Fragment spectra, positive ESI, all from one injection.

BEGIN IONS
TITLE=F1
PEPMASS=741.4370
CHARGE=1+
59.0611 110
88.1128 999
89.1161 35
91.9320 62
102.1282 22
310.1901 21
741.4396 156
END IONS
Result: Small ions: 88.1128 C5H14N+, 59.0611 C2H7N2+. It comes off at 242 s.

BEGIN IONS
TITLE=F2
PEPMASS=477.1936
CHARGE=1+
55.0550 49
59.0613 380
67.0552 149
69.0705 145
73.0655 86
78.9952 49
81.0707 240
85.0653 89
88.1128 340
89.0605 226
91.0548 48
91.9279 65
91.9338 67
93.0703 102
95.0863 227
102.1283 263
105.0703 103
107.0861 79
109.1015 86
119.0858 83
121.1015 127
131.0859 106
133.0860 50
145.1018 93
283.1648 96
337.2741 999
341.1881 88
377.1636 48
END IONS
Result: Small ions: 145.1018 C11H13+, 131.0859 C10H11+, 121.1015 C9H13+, 119.0858 C9H11+, 109.1015 C8H13+, 107.0861 C8H11+, 105.0703 C8H9+, 102.1283 C6H16N+, 95.0863 C7H11+, 93.0703 C7H9+, 89.0605 C4H9O2+, 88.1128 C5H14N+, 81.0707 C6H9+, 73.0655 C4H9O+, 69.0705 C5H9+, 67.0552 C5H7+, 59.0613 C2H7N2+. It comes off at 190 s.

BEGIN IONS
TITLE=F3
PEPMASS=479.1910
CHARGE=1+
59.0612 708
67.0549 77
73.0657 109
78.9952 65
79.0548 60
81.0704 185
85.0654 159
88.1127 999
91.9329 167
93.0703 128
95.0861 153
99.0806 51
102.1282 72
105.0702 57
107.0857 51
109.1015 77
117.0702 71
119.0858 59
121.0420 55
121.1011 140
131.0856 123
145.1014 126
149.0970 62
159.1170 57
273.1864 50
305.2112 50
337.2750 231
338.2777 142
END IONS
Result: Small ions: 159.1170 C12H15+, 145.1014 C11H13+, 131.0856 C10H11+, 121.1011 C9H13+, 119.0858 C9H11+, 117.0702 C9H9+, 109.1015 C8H13+, 107.0857 C8H11+, 105.0702 C8H9+, 102.1282 C6H16N+, 95.0861 C7H11+, 93.0703 C7H9+, 88.1127 C5H14N+, 81.0704 C6H9+, 79.0548 C6H7+, 73.0657 C4H9O+, 67.0549 C5H7+, 59.0612 C2H7N2+. It comes off at 189 s.

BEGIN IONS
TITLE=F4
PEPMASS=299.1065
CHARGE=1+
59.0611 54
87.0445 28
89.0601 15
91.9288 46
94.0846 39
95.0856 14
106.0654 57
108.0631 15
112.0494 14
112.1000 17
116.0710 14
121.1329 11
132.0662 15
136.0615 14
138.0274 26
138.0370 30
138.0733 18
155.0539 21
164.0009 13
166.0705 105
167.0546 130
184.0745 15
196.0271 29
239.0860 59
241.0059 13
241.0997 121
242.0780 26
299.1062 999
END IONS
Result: Neutral losses: C2H4O2 to 239.0860. Small ions: 132.0662 C5H10NO3+, 116.0710 C5H10NO2+, 106.0654 C7H8N+, 89.0601 C4H9O2+, 87.0445 C4H7O2+, 59.0611 C2H7N2+. It comes off at 94 s.

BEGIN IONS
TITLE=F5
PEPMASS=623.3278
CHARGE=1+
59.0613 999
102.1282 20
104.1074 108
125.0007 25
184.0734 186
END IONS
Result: Small ions: 104.1074 C5H14NO+, 59.0613 C2H7N2+. It comes off at 121 s.

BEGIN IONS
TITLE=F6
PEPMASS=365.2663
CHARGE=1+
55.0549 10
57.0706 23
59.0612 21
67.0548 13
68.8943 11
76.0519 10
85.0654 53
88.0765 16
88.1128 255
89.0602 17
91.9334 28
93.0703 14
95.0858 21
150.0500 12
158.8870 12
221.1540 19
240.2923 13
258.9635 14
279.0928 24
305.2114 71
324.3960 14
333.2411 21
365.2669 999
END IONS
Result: Small ions: 95.0858 C7H11+, 93.0703 C7H9+, 89.0602 C4H9O2+, 88.1128 C5H14N+, 88.0765 C4H10NO+, 67.0548 C5H7+, 59.0612 C2H7N2+, 57.0706 C4H9+. It comes off at 226 s.

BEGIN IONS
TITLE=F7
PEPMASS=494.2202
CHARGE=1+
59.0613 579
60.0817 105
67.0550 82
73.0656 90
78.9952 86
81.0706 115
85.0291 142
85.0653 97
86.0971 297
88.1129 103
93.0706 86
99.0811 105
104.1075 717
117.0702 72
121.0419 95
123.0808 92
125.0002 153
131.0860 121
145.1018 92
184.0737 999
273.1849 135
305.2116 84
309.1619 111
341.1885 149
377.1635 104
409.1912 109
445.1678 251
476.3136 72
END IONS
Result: Small ions: 145.1018 C11H13+, 131.0860 C10H11+, 117.0702 C9H9+, 104.1075 C5H14NO+, 93.0706 C7H9+, 88.1129 C5H14N+, 86.0971 C5H12N+, 85.0291 C4H5O2+, 81.0706 C6H9+, 73.0656 C4H9O+, 67.0550 C5H7+, 60.0817 C3H10N+, 59.0613 C2H7N2+. It comes off at 191 s.

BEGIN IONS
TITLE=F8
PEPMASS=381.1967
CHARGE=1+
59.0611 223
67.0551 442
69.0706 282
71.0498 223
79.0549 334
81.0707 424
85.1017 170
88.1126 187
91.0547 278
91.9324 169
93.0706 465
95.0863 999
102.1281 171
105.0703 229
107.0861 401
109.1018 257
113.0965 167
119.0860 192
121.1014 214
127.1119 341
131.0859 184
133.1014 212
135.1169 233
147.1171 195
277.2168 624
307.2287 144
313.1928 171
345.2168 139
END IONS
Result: Small ions: 147.1171 C11H15+, 135.1169 C10H15+, 133.1014 C10H13+, 131.0859 C10H11+, 121.1014 C9H13+, 119.0860 C9H11+, 109.1018 C8H13+, 107.0861 C8H11+, 105.0703 C8H9+, 102.1281 C6H16N+, 95.0863 C7H11+, 93.0706 C7H9+, 91.0547 C7H7+, 88.1126 C5H14N+, 85.1017 C6H13+, 81.0707 C6H9+, 79.0549 C6H7+, 71.0498 C4H7O+, 69.0706 C5H9+, 67.0551 C5H7+, 59.0611 C2H7N2+. It comes off at 179 s.

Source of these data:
Organism or sample type: Homo sapiens
Instrument: Q-Exactive
Preparation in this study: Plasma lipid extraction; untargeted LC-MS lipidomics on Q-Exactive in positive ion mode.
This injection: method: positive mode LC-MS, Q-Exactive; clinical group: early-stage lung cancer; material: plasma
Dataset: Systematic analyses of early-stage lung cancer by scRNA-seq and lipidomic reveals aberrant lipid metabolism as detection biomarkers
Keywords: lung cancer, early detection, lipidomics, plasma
